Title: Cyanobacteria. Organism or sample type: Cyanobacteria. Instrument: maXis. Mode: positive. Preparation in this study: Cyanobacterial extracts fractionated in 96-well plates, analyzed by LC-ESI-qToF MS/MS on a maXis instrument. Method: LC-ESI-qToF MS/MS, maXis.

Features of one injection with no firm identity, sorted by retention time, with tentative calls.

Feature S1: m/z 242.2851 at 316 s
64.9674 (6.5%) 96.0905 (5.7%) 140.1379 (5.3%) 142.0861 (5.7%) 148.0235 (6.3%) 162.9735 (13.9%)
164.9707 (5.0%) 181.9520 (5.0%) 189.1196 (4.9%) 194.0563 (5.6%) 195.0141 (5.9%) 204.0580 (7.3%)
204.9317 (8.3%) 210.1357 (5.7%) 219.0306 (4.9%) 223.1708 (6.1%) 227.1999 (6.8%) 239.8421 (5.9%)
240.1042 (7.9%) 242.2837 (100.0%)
Ion formula probably C16H36N+. A better scan would help confirm this.

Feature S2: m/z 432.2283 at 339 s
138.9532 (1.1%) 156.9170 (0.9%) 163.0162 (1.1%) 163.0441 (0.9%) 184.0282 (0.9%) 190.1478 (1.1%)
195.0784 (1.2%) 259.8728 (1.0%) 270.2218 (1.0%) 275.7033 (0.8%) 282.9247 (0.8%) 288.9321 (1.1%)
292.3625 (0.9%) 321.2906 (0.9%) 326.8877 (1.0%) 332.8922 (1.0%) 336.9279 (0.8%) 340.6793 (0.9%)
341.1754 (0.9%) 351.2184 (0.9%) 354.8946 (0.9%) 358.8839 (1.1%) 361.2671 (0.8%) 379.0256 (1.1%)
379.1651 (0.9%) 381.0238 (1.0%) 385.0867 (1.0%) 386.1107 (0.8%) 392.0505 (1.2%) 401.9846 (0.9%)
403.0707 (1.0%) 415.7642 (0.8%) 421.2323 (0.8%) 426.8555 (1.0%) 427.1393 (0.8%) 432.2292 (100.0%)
Ion formula probably C23H36ClNNaO3+. Another ion of the same compound would help confirm this.

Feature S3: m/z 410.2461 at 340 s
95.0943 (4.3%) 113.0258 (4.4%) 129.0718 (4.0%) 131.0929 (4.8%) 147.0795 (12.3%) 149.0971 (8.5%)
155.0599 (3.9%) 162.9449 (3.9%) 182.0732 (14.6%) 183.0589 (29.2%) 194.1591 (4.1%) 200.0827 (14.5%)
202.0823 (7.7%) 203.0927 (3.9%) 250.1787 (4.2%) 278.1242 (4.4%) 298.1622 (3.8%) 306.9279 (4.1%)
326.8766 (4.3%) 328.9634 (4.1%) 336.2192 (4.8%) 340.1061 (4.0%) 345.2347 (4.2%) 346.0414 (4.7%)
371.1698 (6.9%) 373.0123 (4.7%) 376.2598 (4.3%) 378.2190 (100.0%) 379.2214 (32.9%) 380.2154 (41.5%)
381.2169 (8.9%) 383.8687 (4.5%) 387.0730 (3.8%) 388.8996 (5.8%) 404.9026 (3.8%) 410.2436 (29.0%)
Likely formula C23H36ClNO3 ([M+H]+, ion C23H37ClNO3+).
Candidates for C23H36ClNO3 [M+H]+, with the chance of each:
  Malyngamide Y, CCCCCC(CC=CCCC(=O)NCC(=CCl)C1=CCCC(C)C1=O)OC (0.21)
  CCCCCC(CC=CCCC(=O)NCCC(=CCl)C1=CCCCC1=O)OC (in silico) (0.03)
  not listed (0.76)
Peaks:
  147.0795: C10H11O+
  149.0971: C10H13O+
  182.0732: C10H13ClN+
  183.0589: C10H12ClO+
  200.0827: C10H15ClNO+
  250.1787: C15H24NO2+
  378.2190: C22H33ClNO2+ loss of CH4O
  410.2436: precursor

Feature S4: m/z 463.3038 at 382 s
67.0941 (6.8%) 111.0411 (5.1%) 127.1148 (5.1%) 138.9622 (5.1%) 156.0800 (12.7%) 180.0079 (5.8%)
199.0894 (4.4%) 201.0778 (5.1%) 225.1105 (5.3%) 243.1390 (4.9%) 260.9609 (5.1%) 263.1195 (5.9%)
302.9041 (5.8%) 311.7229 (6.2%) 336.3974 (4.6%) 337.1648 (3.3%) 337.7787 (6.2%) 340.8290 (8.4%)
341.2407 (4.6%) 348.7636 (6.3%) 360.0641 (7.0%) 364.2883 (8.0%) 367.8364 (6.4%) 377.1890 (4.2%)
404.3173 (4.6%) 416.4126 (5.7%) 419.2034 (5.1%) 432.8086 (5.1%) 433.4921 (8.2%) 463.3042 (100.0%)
Ion formula C25H44NaO6+; adduct and structure open. Another ion of the same compound would help confirm this.

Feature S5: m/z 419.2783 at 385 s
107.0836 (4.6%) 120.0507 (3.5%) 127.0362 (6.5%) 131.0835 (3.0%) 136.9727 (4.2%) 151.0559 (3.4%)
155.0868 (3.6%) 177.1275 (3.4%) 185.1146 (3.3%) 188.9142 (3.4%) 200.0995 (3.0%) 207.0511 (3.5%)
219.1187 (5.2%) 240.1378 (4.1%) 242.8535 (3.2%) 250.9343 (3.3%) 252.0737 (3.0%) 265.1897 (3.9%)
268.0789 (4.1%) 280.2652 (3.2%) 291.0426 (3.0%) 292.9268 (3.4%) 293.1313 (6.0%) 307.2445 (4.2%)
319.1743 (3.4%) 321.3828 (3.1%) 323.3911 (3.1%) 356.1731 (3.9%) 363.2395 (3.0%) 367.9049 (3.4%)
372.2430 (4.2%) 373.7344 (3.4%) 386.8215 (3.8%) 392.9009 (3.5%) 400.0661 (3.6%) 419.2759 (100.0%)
Ion formula C23H40NaO5+; adduct and structure open. Another ion of the same compound would help confirm this.

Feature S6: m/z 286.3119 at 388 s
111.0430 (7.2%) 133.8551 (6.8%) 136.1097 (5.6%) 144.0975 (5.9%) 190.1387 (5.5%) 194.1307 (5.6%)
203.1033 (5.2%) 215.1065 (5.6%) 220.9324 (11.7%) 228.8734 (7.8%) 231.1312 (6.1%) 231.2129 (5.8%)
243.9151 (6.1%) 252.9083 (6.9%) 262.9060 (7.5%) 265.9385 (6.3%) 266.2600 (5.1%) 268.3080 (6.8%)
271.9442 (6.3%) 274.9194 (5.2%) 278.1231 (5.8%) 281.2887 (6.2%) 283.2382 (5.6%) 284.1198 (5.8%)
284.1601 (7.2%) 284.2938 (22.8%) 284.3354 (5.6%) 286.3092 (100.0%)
Ion formula probably C18H40NO+. A better scan would help confirm this.

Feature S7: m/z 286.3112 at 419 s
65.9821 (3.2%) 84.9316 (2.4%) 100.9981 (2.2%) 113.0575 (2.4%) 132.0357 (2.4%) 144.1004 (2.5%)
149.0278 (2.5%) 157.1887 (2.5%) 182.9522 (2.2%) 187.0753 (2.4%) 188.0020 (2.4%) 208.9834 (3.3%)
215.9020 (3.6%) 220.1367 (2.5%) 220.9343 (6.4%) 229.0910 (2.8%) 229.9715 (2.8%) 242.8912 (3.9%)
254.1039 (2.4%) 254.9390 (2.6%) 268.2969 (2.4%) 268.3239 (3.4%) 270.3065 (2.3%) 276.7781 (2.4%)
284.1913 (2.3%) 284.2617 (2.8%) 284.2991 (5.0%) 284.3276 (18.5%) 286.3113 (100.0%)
Ion formula probably C18H40NO+. A better scan would help confirm this.

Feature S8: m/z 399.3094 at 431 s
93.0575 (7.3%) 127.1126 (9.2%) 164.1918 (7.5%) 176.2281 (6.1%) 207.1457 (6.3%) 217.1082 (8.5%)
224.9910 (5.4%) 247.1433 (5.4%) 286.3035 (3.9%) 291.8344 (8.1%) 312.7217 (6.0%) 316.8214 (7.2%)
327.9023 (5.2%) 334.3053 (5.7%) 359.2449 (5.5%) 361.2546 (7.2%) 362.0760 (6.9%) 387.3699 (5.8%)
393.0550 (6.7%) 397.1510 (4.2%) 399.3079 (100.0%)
Ion formula probably C21H44NaO5+. Another ion of the same compound would help confirm this.

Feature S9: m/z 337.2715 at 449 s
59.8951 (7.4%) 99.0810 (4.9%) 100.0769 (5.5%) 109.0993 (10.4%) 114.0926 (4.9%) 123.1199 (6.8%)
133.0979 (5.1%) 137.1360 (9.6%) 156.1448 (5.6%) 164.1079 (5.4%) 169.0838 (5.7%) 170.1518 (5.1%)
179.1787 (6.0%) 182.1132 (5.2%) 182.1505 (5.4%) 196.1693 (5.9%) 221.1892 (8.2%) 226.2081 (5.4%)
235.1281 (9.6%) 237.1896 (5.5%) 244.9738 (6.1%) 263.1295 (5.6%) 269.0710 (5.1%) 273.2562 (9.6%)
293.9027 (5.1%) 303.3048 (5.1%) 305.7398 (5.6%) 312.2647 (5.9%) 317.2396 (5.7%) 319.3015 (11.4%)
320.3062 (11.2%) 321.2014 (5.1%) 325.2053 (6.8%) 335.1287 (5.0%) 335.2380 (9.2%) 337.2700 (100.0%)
Ion formula probably C21H37O3+. A better scan would help confirm this.

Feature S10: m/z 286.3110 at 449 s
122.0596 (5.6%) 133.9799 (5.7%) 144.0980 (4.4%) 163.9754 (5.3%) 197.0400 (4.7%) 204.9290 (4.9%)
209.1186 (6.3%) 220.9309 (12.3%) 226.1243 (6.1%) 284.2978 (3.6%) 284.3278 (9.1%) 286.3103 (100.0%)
Ion formula probably C18H40NO+. A better scan would help confirm this.

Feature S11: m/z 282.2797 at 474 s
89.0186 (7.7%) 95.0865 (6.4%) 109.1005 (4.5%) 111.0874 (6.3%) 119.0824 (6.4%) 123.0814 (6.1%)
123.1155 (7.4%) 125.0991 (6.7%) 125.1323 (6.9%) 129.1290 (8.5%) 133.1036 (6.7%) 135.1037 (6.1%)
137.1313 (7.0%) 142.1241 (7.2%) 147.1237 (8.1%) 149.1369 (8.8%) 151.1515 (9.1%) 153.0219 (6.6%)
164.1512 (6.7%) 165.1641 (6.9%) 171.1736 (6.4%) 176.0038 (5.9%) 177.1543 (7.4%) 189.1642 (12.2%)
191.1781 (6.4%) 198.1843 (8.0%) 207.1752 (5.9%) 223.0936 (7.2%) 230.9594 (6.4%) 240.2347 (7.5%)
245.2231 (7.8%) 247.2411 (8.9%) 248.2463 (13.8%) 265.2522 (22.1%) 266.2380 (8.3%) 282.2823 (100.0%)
Ion formula probably C18H36NO+.

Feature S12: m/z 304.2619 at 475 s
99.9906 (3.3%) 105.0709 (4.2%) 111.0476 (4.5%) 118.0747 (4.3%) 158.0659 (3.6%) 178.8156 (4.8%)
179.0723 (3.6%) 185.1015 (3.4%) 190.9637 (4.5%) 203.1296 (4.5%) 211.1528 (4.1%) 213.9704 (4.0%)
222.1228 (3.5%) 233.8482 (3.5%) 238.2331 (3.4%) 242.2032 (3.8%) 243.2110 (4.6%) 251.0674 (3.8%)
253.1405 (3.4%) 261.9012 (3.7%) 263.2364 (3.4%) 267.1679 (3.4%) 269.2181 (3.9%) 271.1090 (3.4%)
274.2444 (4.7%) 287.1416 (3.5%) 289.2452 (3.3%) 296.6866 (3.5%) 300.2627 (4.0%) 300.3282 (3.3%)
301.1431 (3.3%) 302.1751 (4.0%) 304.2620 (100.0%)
Ion formula probably C18H35NNaO+. Another ion of the same compound would help confirm this.

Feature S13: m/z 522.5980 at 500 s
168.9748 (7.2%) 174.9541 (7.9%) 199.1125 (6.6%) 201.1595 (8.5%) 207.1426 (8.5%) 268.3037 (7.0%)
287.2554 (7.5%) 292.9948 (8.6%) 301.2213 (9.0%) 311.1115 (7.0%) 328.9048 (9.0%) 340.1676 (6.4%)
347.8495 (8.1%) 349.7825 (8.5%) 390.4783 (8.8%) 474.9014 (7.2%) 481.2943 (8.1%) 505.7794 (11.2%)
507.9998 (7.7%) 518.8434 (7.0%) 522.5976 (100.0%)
Ion formula probably C36H76N+. A better scan would help confirm this.

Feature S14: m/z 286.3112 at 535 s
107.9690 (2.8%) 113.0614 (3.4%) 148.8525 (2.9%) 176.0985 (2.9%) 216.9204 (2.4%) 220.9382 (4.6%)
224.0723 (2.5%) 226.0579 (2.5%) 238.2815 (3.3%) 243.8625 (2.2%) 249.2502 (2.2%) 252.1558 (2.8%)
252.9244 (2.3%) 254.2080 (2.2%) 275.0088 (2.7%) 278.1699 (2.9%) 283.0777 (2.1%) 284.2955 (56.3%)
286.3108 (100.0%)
Ion formula C18H40NO+; adduct and structure open. A better scan would help confirm this.

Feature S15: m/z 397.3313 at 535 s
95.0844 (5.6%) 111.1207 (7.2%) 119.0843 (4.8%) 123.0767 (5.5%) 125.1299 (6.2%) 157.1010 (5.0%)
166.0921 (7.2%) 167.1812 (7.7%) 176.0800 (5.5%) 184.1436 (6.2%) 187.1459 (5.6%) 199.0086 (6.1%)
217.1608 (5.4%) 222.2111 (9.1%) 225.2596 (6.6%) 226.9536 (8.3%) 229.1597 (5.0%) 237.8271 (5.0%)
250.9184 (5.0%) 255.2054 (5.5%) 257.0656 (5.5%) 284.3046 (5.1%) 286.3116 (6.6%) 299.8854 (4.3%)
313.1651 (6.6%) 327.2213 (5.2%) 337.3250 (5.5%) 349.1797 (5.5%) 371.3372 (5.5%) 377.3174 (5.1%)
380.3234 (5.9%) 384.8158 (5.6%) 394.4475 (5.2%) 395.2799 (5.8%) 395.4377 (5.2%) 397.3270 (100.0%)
Ion formula probably C24H45O4+. Another ion of the same compound would help confirm this.

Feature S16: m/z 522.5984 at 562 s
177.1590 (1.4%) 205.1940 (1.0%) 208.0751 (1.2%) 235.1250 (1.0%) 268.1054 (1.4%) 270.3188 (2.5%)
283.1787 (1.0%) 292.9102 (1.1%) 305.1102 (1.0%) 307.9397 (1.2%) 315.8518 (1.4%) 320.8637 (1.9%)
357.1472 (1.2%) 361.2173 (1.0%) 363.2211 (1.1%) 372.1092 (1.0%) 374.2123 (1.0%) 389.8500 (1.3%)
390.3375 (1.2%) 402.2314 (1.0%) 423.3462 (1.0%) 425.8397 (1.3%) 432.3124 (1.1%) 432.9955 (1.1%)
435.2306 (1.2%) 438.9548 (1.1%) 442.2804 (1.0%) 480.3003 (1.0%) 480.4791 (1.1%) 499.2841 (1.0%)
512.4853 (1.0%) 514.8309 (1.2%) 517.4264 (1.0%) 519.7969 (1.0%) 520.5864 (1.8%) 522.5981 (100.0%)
Ion formula probably C36H76N+. A better scan would help confirm this.
